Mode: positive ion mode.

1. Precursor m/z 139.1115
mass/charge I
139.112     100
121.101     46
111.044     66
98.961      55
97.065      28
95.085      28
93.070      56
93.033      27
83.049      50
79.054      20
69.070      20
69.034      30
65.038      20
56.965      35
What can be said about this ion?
Composition C9H15O+; not identified further. Confidence 0.98. Retention time: 7.2 min.
Annotated peaks: 65.038 = C5H5+ (C4H10O lost); 69.034 = C4H5O+ (C5H10 lost); 69.070 = C5H9+ (C4H6O lost); 79.054 = C6H7+ (C3H8O lost); 83.049 = C5H7O+ (C4H8 lost); 93.070 = C7H9+ (C2H6O lost); 95.085 = C7H11+ (C2H4O lost); 97.065 = C6H9O+ (C3H6 lost); 121.101 = C9H13+ (H2O lost); 139.112 = C9H15O+ (precursor)

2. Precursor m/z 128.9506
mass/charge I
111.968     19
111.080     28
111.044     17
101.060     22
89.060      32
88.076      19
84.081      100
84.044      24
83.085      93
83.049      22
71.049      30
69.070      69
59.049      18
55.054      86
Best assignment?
Unknown. Retention time: 7.3 min.

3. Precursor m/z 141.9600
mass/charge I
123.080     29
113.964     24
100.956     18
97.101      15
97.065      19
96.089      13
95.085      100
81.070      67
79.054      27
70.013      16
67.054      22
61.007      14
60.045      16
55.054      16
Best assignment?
Unassigned. Retention time: 7.3 min.

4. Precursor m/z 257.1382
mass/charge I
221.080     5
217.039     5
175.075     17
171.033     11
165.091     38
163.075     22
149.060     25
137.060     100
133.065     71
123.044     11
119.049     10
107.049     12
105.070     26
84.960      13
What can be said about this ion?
[M+H]+ of C13H20O5; best candidate, uncertain: 2-[4-(3-Hydroxypropyl)-2-methoxyphenoxy]-1,3-propanediol, COc1cc(CCCO)ccc1OC(CO)CO. Confidence 0.61. Retention time: 7.1 min.
Chance of each structure for C13H20O5 [M+H]+: 2-[4-(3-Hydroxypropyl)-2-methoxyphenoxy]-1,3-propanediol, COc1cc(CCCO)ccc1OC(CO)CO (0.61); none of these (0.39)
Annotated peaks: 105.070 = C8H9+; 107.049 = C7H7O+; 119.049 = C8H7O+; 123.044 = C7H7O2+; 133.065 = C9H9O+; 137.060 = C8H9O2+; 163.075 = C10H11O2+ (C3H10O3 lost); 165.091 = C10H13O2+ (C3H8O3 lost); 175.075 = C11H11O2+ (C2H10O3 lost)

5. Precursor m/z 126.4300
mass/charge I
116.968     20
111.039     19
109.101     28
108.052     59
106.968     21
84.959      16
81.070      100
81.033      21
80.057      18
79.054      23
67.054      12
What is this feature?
Not annotated. Retention time: 7.1 min.

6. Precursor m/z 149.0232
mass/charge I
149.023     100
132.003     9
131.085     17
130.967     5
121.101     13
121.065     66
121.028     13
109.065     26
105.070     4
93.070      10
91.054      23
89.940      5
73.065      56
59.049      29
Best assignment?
Ion formula probably C8H5O3+. Possibly formed in the source. Much of the strong signal is not assigned to this ion. Retention time: 7.1 min.

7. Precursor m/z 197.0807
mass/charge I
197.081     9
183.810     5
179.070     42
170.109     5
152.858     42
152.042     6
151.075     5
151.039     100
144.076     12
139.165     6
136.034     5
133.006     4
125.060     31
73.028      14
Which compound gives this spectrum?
Likely formula C10H12O4 ([M+H]+, ion C10H13O4+). A better scan would help confirm this. Confidence 0.91. Retention time: 7.1 min.
Chance of each structure for C10H12O4 [M+H]+: beta-Hydroxypropiovanillone, COc1cc(C(=O)CCO)ccc1O (0.31); Ethyl vanillate, CCOC(=O)c1ccc(O)c(OC)c1 (0.07); 2,4'-dihydroxy-3'-methoxypropiophenone, COc1cc(C(=O)C(C)O)ccc1O (0.03); none of these (0.59)
Annotated peaks: 73.028 = C3H5O2+; 125.060 = C7H9O2+ (C3H4O2 lost); 151.039 = C8H7O3+ (C2H6O lost); 151.075 = C9H11O2+ (CH2O2 lost); 179.070 = C10H11O3+ (H2O lost); 197.081 = C10H13O4+ (precursor)

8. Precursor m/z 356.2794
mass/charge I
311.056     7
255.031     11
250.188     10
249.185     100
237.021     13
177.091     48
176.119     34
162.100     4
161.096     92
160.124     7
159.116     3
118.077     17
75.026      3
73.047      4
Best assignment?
Ion formula probably C20H38NO4+. Confidence 0.78. Retention time: 7.2 min.
Annotated peaks: 118.077 = C9H10+•; 161.096 = C11H13O+; 176.119 = C12H16O+•; 177.091 = C11H13O2+

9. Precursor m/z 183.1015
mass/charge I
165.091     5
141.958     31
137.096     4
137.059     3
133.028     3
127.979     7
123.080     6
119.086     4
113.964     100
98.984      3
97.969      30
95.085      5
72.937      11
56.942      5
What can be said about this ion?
Ion formula probably C10H15O3+. Much of the strong signal is not assigned to this ion. Retention time: 7.2 min.

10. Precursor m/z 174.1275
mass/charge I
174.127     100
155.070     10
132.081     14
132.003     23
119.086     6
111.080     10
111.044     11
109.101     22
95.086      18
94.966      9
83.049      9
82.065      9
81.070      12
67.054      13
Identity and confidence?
Ion formula probably C12H16N+. Retention time: 7.1 min.

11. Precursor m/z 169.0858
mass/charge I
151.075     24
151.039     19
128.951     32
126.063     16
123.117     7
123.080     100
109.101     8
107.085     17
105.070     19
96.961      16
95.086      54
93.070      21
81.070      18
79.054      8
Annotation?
Likely formula C9H12O3 ([M+H]+, ion C9H13O3+). A better scan would help confirm this. Confidence 0.72. Retention time: 7.3 min.
Annotated peaks: 79.054 = C6H7+ (C3H6O3 lost); 81.070 = C6H9+ (C3H4O3 lost); 93.070 = C7H9+ (C2H4O3 lost); 95.086 = C7H11+ (C2H2O3 lost); 105.070 = C8H9+ (CH2O2 + H2O lost); 107.085 = C8H11+ (CH2O3 lost); 123.080 = C8H11O+ (CH2O2 lost); 151.075 = C9H11O2+ (H2O lost)

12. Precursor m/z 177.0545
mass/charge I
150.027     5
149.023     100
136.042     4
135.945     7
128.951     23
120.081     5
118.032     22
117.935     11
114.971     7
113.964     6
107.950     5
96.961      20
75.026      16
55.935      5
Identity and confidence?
[M+H-H2O]+ of C10H10O4; best candidate, uncertain: Monoethyl phthalate, CCOC(=O)c1ccccc1C(=O)O. Confidence 0.52. Retention time: 7.2 min.
Chance of each structure for C10H10O4 [M+H-H2O]+: Monoethyl phthalate, CCOC(=O)c1ccccc1C(=O)O (0.52); none of these (0.48)
Annotated peaks: 149.023 = C8H5O3+ (C2H4 lost)

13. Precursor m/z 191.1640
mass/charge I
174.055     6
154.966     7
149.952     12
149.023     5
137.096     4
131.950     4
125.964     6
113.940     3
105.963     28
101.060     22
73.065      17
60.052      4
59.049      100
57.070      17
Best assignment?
Likely formula C10H22O3 ([M+H]+, ion C10H23O3+). Class: Organooxygen compounds. Confidence 0.81. Retention time: 7.0 min.
Chance of each structure for C10H22O3 [M+H]+: 1-(1-butoxypropan-2-yloxy)propan-2-ol, CCCCOCC(C)OCC(C)O (0.18); 2-(2-butoxypropoxy)propan-1-ol, CCCCOC(C)COC(C)CO (0.05); none of these (0.77)
Annotated peaks: 57.070 = C4H9+; 59.049 = C3H7O+; 73.065 = C4H9O+; 101.060 = C5H9O2+ (C5H14O lost)

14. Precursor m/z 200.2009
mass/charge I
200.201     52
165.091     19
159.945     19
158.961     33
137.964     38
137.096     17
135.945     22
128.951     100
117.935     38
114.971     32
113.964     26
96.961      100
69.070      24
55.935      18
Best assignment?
Ion formula probably C12H26NO+. A better scan would help confirm this. Much of the strong signal is not assigned to this ion. Retention time: 7.2 min.

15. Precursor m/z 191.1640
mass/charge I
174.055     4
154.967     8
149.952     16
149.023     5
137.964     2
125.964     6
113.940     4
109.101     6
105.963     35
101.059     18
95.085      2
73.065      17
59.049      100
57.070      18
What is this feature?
Likely formula C10H22O3 ([M+H]+, ion C10H23O3+). Class: Organooxygen compounds. Confidence 0.81. Retention time: 7.2 min.
Chance of each structure for C10H22O3 [M+H]+: 1-(1-butoxypropan-2-yloxy)propan-2-ol, CCCCOCC(C)OCC(C)O (0.18); 2-(2-butoxypropoxy)propan-1-ol, CCCCOC(C)COC(C)CO (0.05); none of these (0.77)
Annotated peaks: 57.070 = C4H9+; 59.049 = C3H7O+; 73.065 = C4H9O+; 101.059 = C5H9O2+ (C5H14O lost); 109.101 = C8H13+ (C2H10O3 lost)

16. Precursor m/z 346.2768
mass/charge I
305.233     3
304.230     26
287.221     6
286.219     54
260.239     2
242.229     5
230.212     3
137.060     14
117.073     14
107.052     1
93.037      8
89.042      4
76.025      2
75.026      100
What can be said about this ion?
Mass differences fit C3H6 to 304.230. Tentative formulas, best first: C19H40NO2S+ (80% of fragment height). The first would be C19H39NO2S as [M+H]+. Under C19H40NO2S+: assigned ions: 304.230 C16H34NO2S+, 286.219 C16H32NOS+, 117.073 C6H13S+, 93.037 C3H9OS+, 75.026 C3H7S+. Retention time: 7.2 min.

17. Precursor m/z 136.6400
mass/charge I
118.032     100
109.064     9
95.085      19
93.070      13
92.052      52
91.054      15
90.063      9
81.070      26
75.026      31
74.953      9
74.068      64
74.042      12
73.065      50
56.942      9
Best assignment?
Unassigned. Retention time: 7.2 min.

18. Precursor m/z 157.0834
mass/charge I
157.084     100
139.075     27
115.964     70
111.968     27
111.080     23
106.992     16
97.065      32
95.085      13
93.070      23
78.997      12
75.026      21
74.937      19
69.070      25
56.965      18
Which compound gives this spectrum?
Composition C6H14NaO3+; not identified further. Another ion of the same compound would help confirm this. Much of the strong signal is not assigned to this ion. Retention time: 7.1 min.

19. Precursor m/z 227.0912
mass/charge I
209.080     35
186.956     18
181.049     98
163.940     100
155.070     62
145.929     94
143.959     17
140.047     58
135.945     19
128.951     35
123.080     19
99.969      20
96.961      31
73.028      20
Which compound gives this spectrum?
Likely formula C11H14O5 ([M+H]+, ion C11H15O5+). Much of the strong signal is not assigned to this ion. Retention time: 7.3 min.

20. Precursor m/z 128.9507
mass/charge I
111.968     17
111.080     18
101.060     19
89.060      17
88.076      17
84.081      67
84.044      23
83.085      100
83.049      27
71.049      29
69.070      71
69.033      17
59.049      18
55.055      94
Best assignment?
No confident match or formula. Retention time: 7.2 min.

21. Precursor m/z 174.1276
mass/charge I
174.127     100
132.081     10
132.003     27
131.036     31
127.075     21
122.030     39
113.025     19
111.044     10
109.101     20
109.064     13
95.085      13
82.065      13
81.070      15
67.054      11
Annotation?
Ion formula probably C12H16N+. Retention time: 7.3 min.

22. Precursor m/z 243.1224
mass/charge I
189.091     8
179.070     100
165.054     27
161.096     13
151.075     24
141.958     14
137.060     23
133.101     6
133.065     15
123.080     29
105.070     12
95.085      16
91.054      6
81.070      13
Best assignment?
Likely formula C12H18O5 ([M+H]+, ion C12H19O5+). Confidence 0.81. Retention time: 7.1 min.
Chance of each structure for C12H18O5 [M+H]+: COC(=O)C1=COC(OC)C2C(CO)CCC12 (0.09); CCOC(C)(C)C=C1C=C(C(=O)O)C(O)CO1 (0.05); none of these (0.86)
Annotated peaks: 81.070 = C6H9+; 91.054 = C7H7+; 95.085 = C7H11+; 105.070 = C8H9+; 123.080 = C8H11O+; 133.065 = C9H9O+; 133.101 = C10H13+; 137.060 = C8H9O2+; 151.075 = C9H11O2+ (C3H8O3 lost); 161.096 = C11H13O+ (CH6O4 lost); 165.054 = C9H9O3+ (C3H10O2 lost); 179.070 = C10H11O3+ (C2H8O2 lost); 189.091 = C12H13O2+ (3 H2O lost)

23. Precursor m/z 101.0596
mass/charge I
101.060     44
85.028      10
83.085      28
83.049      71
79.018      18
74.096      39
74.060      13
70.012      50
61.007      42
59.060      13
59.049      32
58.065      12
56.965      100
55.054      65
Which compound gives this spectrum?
Likely formula C5H8O2 ([M+H]+, ion C5H9O2+). Retention time: 7.2 min.

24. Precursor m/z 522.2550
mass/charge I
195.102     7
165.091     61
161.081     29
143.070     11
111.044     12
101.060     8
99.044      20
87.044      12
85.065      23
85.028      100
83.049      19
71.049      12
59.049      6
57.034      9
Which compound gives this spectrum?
Ion formula probably C23H40NO12+. Confidence 0.51. Retention time: 7.1 min.
Annotated peaks: 57.034 = C3H5O+; 59.049 = C3H7O+; 71.049 = C4H7O+; 83.049 = C5H7O+; 85.028 = C4H5O2+; 85.065 = C5H9O+; 87.044 = C4H7O2+; 99.044 = C5H7O2+; 101.060 = C5H9O2+; 111.044 = C6H7O2+; 143.070 = C7H11O3+; 161.081 = C7H13O4+; 165.091 = C10H13O2+; 195.102 = C11H15O3+

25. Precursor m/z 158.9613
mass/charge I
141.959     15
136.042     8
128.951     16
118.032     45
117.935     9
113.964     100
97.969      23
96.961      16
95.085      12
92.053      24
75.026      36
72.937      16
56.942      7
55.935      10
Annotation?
Likely inorganic or metal-containing ion. Confidence 0.80. Retention time: 7.3 min.

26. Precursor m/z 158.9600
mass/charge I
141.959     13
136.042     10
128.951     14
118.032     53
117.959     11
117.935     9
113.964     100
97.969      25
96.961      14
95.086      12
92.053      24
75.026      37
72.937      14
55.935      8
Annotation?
Likely inorganic or metal-containing ion. Confidence 0.80. Retention time: 7.1 min.

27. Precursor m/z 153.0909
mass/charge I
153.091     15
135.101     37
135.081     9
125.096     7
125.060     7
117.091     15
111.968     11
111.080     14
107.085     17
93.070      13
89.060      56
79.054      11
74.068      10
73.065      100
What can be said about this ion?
Likely formula C9H12O2 ([M+H]+, ion C9H13O2+). Confidence 0.75. Retention time: 7.3 min.
Annotated peaks: 73.065 = C4H9O+ (C5H4O lost); 79.054 = C6H7+ (C3H6O2 lost); 93.070 = C7H9+ (C2H4O2 lost); 107.085 = C8H11+ (CH2O2 lost); 111.080 = C7H11O+ (C2H2O lost); 125.060 = C7H9O2+ (C2H4 lost); 125.096 = C8H13O+ (CO lost); 135.081 = C9H11O+ (H2O lost); 153.091 = C9H13O2+ (precursor)

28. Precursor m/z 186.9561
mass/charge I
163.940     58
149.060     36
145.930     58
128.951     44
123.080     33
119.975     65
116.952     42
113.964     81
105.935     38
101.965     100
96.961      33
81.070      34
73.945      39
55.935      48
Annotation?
Likely inorganic or metal-containing ion. Confidence 0.80. Retention time: 7.1 min.

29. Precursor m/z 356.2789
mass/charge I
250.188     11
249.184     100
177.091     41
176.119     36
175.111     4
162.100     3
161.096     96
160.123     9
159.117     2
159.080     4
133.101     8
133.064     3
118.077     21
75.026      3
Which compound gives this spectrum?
Ion formula probably C20H38NO4+. Confidence 0.78. Retention time: 7.4 min.
Annotated peaks: 118.077 = C9H10+•; 133.101 = C10H13+; 161.096 = C11H13O+; 176.119 = C12H16O+•; 177.091 = C11H13O2+

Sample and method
Organisms in the study include: Bacteria, Fungi
MS platform: Q Exactive Plus
Sample metadata: material: wood shavings extract; method: reverse phase LC-MS/MS, Q Exactive Plus; extract: 50% methanol soak
Title: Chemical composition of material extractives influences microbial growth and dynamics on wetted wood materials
